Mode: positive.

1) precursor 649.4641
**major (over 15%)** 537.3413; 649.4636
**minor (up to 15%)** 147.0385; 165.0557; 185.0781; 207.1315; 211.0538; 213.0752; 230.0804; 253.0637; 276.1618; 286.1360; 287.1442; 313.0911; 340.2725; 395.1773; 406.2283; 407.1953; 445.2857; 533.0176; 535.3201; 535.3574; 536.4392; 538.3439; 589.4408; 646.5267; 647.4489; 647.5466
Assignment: Tentative composition C38H65O8+. This scan alone may not settle the call. Eluted at 669 s.

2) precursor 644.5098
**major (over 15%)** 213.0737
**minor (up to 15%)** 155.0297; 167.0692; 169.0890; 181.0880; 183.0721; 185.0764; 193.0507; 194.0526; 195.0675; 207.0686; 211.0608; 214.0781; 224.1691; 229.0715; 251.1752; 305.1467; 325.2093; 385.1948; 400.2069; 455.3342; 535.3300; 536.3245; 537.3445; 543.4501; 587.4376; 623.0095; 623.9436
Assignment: Tentative composition C36H70NO8+. This scan alone may not settle the call. Eluted at 670 s.
Fragment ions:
  213.0737: C10H13O5+
  167.0692: C9H11O3+

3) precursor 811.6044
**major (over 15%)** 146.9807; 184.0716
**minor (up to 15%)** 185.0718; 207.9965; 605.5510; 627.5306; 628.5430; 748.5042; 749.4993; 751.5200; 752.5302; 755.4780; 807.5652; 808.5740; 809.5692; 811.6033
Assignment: Tentatively the lipid PC 38:4 (C46H84NO8P, [M+H]+). What was isolated is the M+1 isotope of that ion. Eluted at 672 s.

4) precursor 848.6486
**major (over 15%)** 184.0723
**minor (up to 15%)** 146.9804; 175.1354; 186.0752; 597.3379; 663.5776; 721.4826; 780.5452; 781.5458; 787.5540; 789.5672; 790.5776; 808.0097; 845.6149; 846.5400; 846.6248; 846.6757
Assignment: Likely formula C50H90NO7P ([M+H]+, ion C50H91NO7P+). This scan alone may not settle the call. Eluted at 673 s.

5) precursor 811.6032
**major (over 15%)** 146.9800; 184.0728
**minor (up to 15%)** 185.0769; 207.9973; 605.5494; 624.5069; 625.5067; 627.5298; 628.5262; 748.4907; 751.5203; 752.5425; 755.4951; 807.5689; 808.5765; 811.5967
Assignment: Probably PC 38:4, C46H84NO8P, as [M+H]+. What was isolated is the M+1 isotope of that ion. Eluted at 674 s.

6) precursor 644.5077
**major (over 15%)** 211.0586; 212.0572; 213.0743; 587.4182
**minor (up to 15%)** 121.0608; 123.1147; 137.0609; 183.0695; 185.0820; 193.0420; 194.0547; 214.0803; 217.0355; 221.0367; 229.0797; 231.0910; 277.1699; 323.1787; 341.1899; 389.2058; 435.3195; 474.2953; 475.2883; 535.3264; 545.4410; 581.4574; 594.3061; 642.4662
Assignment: Tentative composition C36H70NO8+. This scan alone may not settle the call. Eluted at 677 s.
Fragment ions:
  213.0743: C10H13O5+
  211.0586: C10H11O5+

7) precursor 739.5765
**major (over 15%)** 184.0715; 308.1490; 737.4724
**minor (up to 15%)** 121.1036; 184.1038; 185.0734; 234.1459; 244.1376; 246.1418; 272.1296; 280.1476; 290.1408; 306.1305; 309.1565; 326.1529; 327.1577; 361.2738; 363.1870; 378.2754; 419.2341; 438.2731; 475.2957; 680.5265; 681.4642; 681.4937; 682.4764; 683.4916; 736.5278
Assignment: Tentative composition C42H80N2O6P+. This scan alone may not settle the call. Eluted at 679 s.

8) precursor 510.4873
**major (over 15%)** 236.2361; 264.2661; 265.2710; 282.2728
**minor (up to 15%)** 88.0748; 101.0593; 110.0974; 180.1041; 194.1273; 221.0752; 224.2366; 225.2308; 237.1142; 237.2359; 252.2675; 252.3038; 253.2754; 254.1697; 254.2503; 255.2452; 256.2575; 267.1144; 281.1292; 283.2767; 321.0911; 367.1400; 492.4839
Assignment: Tentatively the lipid Cer 32:1;O2 (C32H63NO3, [M+H]+). This scan alone may not settle the call. Eluted at 681 s.
Fragment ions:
  264.2661: C18H34N+
  252.2675: C17H34N+
  236.2361: C16H30N+
  224.2366: C15H30N+
  101.0593: C5H9O2+

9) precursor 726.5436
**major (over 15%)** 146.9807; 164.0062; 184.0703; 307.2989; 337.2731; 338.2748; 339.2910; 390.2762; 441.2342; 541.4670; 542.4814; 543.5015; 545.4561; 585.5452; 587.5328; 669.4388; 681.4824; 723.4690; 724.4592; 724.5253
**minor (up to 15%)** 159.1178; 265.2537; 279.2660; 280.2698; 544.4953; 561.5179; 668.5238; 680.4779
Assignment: Likely formula C41H76NO7P ([M+H]+, ion C41H77NO7P+). Eluted at 682 s.

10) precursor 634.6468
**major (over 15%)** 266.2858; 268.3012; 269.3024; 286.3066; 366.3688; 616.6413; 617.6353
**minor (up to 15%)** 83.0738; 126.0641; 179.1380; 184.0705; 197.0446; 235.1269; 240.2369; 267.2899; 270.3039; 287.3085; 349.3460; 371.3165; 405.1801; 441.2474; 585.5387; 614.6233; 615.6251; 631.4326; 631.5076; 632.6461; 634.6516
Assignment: Likely formula C42H83NO2 ([M+H]+, ion C42H84NO2+). Eluted at 683 s.

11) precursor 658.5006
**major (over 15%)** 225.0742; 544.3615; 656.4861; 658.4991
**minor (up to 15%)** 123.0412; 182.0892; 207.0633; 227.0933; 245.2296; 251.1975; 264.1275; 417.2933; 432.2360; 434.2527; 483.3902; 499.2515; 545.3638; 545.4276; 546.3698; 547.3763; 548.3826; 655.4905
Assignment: Candidate ion formulas, none certain: C40H68NO6+, score 0.22. Eluted at 685 s.

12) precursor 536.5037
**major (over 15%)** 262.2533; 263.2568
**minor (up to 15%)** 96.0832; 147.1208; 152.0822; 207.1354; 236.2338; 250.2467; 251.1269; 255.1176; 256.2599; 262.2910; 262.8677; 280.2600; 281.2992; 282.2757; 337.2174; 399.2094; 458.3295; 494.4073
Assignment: Composition C34H66NO3+; not identified further. This scan alone may not settle the call. Eluted at 686 s.

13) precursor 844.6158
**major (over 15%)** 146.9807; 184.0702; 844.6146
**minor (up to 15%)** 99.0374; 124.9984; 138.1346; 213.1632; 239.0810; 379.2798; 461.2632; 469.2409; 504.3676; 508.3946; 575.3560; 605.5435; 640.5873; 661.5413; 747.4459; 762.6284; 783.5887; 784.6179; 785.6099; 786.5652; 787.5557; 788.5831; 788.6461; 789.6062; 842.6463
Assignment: Tentative composition C50H87NO7P+. This scan alone may not settle the call. Eluted at 688 s.

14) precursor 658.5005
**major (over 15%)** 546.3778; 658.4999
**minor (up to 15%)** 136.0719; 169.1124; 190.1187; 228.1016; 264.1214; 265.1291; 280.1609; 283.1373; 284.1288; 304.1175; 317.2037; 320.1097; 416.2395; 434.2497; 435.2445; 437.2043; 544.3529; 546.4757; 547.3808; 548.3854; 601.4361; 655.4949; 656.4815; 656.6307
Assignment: Candidate ion formulas, none certain: C40H68NO6+, score 0.19. Eluted at 690 s.

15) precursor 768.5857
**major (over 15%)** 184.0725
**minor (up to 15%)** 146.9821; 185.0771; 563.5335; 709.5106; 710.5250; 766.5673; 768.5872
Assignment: Tentative composition C44H83NO7P+. Class: Glycerophospholipids. This scan alone may not settle the call. Eluted at 692 s.
Fragment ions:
  768.5872: C44H83NO7P+ precursor
  709.5106: C41H74O7P+ (loss of C3H9N)
  563.5335: C37H71O3+

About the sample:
Organism: Homo sapiens
Acquired on: maXis
Clinical group: cystic fibrosis
Method: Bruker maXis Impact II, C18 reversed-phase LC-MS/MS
Extract: ethyl acetate and methanol
Material: sputum
Project: Longitudinal CF Sputum Samples
Tags: Cystic Fibrosis
MassIVE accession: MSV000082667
